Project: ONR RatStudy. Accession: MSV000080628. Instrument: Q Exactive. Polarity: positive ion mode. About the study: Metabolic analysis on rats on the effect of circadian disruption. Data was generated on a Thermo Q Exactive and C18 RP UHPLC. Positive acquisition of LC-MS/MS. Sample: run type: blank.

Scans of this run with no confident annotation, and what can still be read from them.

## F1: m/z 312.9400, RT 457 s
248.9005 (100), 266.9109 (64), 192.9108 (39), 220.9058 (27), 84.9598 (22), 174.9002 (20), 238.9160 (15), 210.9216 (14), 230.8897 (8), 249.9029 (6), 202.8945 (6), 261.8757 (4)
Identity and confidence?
Likely inorganic or metal-containing ion.

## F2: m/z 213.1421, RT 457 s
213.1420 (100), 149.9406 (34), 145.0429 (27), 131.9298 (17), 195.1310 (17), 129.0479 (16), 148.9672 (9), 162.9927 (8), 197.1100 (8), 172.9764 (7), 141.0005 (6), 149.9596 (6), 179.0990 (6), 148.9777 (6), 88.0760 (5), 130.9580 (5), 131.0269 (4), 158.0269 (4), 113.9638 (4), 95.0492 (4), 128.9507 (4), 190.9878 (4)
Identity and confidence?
Losses from the precursor: H2O to 195.1310. No confident formula. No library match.

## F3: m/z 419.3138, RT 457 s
149.0234 (100, C8H5O3+), 85.1015 (42, C6H13+), 248.9003 (22), 266.9106 (18), 250.9364 (6), 232.9270 (5), 96.8755 (5), 267.9120 (5), 213.8528 (5), 89.0596 (5), 332.1067 (4), 296.8759 (4), 150.0274 (4), 77.8699 (4), 341.3915 (4)
What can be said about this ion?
Ion formula probably C26H43O4+. This scan alone may not settle the call.
Ranked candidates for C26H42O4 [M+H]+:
  30% Diisononyl phthalate, CC(C)CCCCCCOC(=O)c1ccccc1C(=O)OCCCCCCC(C)C
  4% Bis(3,5,5-trimethylhexyl) phthalate, CC(CCOC(=O)c1ccccc1C(=O)OCCC(C)CC(C)(C)C)CC(C)(C)C
  3% Dinonyl phthalate, CCCCCCCCCOC(=O)c1ccccc1C(=O)OCCCCCCCCC
  63% other

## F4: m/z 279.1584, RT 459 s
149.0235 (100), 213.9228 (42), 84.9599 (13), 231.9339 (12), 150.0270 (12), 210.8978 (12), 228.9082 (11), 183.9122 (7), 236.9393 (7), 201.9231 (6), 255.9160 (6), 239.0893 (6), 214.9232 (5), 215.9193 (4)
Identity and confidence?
Ion C16H23O4+, likely [M+H]+ of C16H22O4; structure open. Much of the strong signal is not assigned to this ion.

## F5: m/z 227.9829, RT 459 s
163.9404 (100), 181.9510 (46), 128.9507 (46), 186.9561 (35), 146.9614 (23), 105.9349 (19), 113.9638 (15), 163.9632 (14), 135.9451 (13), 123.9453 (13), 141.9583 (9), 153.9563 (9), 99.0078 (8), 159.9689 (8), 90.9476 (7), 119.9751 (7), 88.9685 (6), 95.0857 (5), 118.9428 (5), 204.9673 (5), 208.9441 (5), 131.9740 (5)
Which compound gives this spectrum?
Likely inorganic or metal-containing ion.

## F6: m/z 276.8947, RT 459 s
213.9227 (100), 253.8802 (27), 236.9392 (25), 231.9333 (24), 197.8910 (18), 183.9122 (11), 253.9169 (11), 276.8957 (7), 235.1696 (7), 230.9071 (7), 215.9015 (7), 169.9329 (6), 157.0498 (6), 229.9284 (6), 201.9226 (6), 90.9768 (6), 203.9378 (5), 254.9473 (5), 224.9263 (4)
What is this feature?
Likely inorganic or metal-containing ion.

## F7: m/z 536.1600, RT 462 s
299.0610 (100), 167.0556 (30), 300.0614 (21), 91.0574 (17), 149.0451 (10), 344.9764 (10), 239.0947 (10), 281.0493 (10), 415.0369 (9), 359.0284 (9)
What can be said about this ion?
Likely siloxane background ion.

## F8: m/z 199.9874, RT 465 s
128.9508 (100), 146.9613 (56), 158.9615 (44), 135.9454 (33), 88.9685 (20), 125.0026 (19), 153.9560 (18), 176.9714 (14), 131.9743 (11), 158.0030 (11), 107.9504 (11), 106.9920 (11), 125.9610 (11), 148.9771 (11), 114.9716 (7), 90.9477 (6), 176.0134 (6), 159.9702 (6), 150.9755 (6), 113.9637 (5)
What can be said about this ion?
Likely inorganic or metal-containing ion.

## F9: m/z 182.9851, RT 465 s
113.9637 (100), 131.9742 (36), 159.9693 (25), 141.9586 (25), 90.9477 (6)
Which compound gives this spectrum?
Likely inorganic or metal-containing ion.

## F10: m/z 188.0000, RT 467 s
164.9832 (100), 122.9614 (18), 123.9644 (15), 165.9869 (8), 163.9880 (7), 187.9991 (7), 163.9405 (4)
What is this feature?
Likely inorganic or metal-containing ion.

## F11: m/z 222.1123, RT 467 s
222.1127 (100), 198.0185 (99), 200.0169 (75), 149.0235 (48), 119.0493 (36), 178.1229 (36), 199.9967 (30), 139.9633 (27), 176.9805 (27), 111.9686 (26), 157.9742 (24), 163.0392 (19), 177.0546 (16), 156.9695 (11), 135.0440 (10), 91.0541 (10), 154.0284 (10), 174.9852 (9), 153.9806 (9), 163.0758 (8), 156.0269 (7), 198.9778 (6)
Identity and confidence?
Ion formula probably C12H16NO3+. Much of the strong signal is not assigned to this ion.

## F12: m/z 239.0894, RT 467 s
239.0888 (100, C10H16NaO5+ precursor), 191.8796 (29), 163.0757 (28, C10H11O2+ loss of H5NaO3), 89.0598 (26, C4H9O2+ loss of C6H7NaO3), 105.0336 (25, C7H5O+ loss of C3H11NaO4), 214.8948 (17), 133.0859 (14, C6H13O3+ loss of C4H3NaO2), 195.1234 (11), 221.1174 (9), 172.9775 (6), 179.0708 (6, C10H11O3+ loss of H5NaO2), 113.9641 (5), 198.0191 (5), 179.1062 (5), 109.0647 (4, C7H9O+ loss of C3H7NaO4), 107.0854 (4, C8H11+ loss of C2H5NaO5), 95.0854 (4, C7H11+ loss of C3H5NaO5), 109.1011 (4, C8H13+ loss of C2H3NaO5), 123.0806 (4, C8H11O+ loss of C2H5NaO4), 221.0838 (4), 216.9167 (4), 119.0857 (4, C9H11+ loss of CH5NaO5)
Which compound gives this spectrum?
Ion formula C10H16NaO5+; adduct and structure open. This ion alone may not settle the call.

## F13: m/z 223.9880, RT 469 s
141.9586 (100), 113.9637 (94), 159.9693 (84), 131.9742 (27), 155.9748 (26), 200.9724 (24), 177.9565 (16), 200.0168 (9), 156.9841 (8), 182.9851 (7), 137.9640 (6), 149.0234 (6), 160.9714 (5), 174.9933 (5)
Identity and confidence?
Likely inorganic or metal-containing ion.

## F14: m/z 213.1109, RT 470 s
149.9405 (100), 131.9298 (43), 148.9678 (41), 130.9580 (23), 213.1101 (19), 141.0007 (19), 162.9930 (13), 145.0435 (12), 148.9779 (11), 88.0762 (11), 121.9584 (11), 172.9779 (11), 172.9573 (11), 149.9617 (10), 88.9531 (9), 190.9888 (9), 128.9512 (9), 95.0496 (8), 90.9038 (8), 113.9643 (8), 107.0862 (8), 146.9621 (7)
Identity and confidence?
Ion formula probably C11H17O4+. The call may need more than this one scan. Much of the strong signal is not assigned to this ion.

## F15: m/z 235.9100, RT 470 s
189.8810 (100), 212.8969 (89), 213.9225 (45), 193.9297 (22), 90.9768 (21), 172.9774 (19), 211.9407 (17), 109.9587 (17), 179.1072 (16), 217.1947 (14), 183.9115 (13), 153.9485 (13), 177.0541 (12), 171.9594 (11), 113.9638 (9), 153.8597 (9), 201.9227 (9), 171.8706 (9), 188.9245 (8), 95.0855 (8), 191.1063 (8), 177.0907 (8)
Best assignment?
Likely inorganic or metal-containing ion.

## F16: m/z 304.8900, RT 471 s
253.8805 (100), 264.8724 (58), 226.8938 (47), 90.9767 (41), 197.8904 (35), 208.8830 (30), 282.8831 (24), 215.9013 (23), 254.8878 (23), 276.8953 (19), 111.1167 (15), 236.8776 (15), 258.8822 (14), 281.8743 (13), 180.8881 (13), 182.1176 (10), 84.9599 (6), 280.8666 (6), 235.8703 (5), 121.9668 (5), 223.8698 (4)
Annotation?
Likely inorganic or metal-containing ion.

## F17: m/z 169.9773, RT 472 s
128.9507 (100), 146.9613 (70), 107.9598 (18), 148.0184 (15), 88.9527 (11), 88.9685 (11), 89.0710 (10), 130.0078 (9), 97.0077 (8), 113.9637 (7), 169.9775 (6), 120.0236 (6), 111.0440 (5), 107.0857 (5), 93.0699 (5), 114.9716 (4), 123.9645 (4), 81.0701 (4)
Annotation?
Likely inorganic or metal-containing ion. This scan alone may not settle the call.

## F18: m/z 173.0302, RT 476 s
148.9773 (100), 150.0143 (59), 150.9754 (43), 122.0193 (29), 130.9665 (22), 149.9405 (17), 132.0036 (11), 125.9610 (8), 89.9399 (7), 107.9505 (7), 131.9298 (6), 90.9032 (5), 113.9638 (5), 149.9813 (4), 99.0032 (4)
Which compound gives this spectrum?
Likely inorganic or metal-containing ion.

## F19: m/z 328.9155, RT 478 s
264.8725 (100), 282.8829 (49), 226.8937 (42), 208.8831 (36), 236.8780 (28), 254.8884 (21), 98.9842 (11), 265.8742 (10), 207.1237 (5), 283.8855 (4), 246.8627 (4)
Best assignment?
Likely inorganic or metal-containing ion.

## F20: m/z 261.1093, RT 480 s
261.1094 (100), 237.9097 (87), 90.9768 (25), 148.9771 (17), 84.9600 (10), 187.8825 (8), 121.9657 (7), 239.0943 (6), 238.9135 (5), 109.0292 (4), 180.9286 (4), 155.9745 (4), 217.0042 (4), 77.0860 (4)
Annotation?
Likely inorganic or metal-containing ion. This scan alone may not settle the call.

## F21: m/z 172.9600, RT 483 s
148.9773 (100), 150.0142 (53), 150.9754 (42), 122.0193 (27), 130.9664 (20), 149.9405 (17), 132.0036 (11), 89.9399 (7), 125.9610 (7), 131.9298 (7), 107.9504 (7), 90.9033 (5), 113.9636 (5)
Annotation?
Likely inorganic or metal-containing ion.

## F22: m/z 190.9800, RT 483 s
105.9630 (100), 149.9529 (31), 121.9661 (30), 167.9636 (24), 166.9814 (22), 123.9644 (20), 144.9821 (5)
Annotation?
Likely inorganic or metal-containing ion.
